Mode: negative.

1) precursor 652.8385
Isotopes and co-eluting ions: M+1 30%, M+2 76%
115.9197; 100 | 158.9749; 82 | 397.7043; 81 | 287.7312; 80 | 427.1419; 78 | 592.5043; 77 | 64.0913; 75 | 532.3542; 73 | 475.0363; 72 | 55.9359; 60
Reads as inorganic or metal-containing ion. Observed at 12.0 min. CE 30.

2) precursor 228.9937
112.9845; 100 "C2F3O2- (C2H3F3O2 lost)" | 182.9880; 65 "C3HF6O2- (CH2O2 lost)" | 132.9910; 21 "C2HF4O2- (C2H2F2O2 lost)" | 222.1684; 11 | 64.0898; 10 | 107.9760; 10 | 171.8345; 10 | 156.8324; 9 | 65.0294; 9 | 99.0776; 9 | 64.0880; 8 | 176.0544; 8 | 154.0531; 8 | 52.0386; 8
The ion is C4H3F6O4-. This scan alone may not settle the call. Observed at 12.0 min. CE 30.

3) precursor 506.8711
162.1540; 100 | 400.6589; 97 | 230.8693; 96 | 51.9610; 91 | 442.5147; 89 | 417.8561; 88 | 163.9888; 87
Reads as inorganic or metal-containing ion. The spectrum may be mixed. Observed at 12.0 min. CE 30.

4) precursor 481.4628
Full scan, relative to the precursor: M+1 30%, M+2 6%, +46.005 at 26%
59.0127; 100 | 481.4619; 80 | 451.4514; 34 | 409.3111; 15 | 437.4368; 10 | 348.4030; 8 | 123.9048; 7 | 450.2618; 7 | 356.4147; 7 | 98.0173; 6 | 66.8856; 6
The ion is C31H61O3-. Observed at 12.0 min. CE 30.

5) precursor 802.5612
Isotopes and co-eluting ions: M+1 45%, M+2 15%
279.2331; 100 "C18H31O2-" | 255.2329; 38 "C16H31O2-" | 210.8041; 28 | 210.8170; 8 | 168.0426; 3 | 217.8625; 3 | 531.4711; 3 | 362.9621; 3 | 349.9656; 3 | 140.1283; 3 | 451.1597; 3 | 421.7067; 3 | 126.8715; 3 | 329.7059; 3 | 274.0894; 3 | 82.0431; 3
Likely formula C42H80NO8P ([M+HCOO]-, ion C43H81NO10P-). Observed at 12.0 min. CE 30.

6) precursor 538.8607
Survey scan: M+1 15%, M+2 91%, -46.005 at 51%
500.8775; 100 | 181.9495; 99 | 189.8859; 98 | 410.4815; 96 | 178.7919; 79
Reads as inorganic or metal-containing ion. Observed at 12.1 min. CE 30.

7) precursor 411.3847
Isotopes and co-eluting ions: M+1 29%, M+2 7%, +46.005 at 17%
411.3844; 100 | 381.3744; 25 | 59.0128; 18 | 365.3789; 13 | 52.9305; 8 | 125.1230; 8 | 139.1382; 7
The ion is C26H51O3-. Observed at 12.1 min. CE 30.

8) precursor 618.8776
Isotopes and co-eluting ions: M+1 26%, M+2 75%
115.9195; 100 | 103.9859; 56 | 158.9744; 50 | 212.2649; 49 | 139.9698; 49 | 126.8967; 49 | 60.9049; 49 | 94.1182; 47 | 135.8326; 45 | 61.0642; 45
Reads as inorganic or metal-containing ion. Observed at 12.1 min. CE 30.

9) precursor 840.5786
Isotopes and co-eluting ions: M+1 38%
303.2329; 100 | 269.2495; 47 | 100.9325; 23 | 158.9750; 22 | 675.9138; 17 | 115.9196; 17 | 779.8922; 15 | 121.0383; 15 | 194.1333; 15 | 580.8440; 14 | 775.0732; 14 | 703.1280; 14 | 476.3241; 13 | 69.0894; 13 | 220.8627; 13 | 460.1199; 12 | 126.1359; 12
Best ion formula, uncertain: C46H83NO10P-. This scan alone may not settle the call. Observed at 12.1 min. CE 30.

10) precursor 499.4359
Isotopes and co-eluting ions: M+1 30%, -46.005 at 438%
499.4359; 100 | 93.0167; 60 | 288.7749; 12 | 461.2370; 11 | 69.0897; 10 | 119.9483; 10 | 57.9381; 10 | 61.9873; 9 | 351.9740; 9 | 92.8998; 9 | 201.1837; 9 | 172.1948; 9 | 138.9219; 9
Best ion formula, uncertain: C30H59O5-. Another ion of the same compound would help confirm this. Observed at 12.1 min. CE 30.

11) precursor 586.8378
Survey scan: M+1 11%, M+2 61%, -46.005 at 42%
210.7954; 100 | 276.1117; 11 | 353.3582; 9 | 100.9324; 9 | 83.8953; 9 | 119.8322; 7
Reads as inorganic or metal-containing ion. Observed at 12.1 min. CE 30.

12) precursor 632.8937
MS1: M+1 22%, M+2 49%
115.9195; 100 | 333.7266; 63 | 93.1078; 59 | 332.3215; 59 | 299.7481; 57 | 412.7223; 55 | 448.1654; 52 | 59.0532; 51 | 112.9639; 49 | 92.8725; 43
Reads as inorganic or metal-containing ion. Observed at 12.1 min. CE 30.

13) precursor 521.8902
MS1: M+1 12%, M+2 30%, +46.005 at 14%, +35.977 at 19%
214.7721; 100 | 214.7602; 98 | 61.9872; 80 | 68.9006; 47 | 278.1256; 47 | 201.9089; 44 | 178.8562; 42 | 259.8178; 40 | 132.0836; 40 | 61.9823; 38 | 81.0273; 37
Reads as inorganic or metal-containing ion. Observed at 12.1 min. CE 30.

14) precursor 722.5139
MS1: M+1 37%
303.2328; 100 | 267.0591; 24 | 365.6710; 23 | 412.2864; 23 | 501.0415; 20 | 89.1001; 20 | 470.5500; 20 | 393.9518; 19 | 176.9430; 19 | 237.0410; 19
Best ion formula, uncertain: C41H73NO7P-. Observed at 12.1 min. CE 30.

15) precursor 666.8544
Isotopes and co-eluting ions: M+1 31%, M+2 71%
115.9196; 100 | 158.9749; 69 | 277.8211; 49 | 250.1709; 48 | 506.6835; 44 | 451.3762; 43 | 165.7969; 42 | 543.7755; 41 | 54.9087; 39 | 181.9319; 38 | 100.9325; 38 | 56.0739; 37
Reads as inorganic or metal-containing ion. Observed at 12.1 min. CE 30.

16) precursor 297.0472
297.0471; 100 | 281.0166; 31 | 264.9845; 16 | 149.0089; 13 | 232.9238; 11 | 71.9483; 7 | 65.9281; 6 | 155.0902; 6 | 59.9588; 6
Reads as inorganic or metal-containing ion. This scan alone may not settle the call. The spectrum may be mixed. Observed at 12.1 min. CE 30.

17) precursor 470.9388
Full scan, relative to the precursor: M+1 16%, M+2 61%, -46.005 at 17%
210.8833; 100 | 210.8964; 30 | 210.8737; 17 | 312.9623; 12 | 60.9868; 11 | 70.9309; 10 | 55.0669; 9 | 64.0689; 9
Reads as inorganic or metal-containing ion. Observed at 12.2 min. CE 30.

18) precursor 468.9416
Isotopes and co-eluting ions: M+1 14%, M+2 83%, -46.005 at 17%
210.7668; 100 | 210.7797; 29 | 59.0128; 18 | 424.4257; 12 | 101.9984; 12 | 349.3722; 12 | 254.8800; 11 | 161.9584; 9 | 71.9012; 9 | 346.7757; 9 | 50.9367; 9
Reads as inorganic or metal-containing ion. Observed at 12.2 min. CE 30.

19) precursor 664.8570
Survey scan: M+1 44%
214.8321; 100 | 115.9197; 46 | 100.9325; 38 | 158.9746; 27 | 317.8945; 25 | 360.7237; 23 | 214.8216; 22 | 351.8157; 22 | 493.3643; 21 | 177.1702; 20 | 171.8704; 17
Reads as inorganic or metal-containing ion. Observed at 12.2 min. CE 30.

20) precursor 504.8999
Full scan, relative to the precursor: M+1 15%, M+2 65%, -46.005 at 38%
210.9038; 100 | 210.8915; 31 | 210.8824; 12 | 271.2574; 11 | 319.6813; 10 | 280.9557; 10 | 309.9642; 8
Reads as inorganic or metal-containing ion. Observed at 12.2 min. CE 30.

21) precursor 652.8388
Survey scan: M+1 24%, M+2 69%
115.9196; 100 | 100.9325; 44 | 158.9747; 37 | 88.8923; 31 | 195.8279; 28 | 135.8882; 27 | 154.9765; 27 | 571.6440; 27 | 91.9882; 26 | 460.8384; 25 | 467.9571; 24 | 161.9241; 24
Reads as inorganic or metal-containing ion. Observed at 12.2 min. CE 30.

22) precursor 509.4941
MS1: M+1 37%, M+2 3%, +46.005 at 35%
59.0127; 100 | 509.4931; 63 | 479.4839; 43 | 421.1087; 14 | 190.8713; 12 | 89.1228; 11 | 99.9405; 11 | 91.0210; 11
Best ion formula, uncertain: C33H65O3-. Observed at 12.2 min. CE 30.

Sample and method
Acquired on: Thermo Q Exactive HF-X Orbitrap
Study design: Lipidomics of plasma lipoprotein fractions separated by size exclusion chromatography from transgenic mice carrying human PNPLA3 I148M or wild-type PNPLA3. The aim is to compare triglyceride abundance across VLDL fractions to assess VLDL secretion differences.
This injection: method: reversed phase C30, polarity switching; run type: pooled QC; material: Blood (plasma); sec fraction: QC Pool; sample source: Plasma VLDL Fraction
Dataset: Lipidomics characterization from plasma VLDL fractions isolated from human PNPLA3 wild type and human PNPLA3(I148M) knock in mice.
